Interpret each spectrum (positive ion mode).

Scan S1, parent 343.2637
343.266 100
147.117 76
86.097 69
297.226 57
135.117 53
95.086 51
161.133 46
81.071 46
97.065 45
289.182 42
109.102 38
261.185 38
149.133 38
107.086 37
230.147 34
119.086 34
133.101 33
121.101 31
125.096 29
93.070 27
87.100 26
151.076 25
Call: By mass alone: 147.117 C11H15+, 135.117 C10H15+, 86.097 C5H12N+. It comes off at 6.7 min.

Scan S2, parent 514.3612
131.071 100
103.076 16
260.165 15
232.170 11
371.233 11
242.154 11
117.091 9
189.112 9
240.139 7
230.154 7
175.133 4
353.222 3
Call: C24H52NO10+; most likely C24H48O10 as [M+NH4]+. No structure assigned. It comes off at 6.7 min.
Candidates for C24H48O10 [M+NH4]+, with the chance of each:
  CC(O)COC(C)COC(C)COC(C)COC(C)COC(C)COC(C)COC(C)C(=O)O (in silico): 0.12
  CC(O)COC(C)COC(C)COC(C)C(=O)OC(C)COC(C)COC(C)COC(C)CO: 0.07
  CC(O)COC(C)COC(C)COC(C)COC(C)COC(C)COC(C)COCCC(=O)O: 0.05
  other: 0.76

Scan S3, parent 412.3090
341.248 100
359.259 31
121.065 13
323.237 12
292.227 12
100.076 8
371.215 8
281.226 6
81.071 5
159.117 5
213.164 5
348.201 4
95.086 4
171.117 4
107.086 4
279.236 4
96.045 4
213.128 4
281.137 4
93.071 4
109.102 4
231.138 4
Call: By mass alone: 121.065 C8H9O+, 100.076 C5H10NO+, 81.071 C6H9+. It comes off at 6.7 min.

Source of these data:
Organism or sample type: Mus musculus
Instrument: Q Exactive
Preparation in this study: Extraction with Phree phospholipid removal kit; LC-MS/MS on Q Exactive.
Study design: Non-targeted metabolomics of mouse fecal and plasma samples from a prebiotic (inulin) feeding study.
Treatment: inulin prebiotic
Extract: Phree phospholipid removal kit
Material: feces
Dataset: Plasma and Fecal Samples
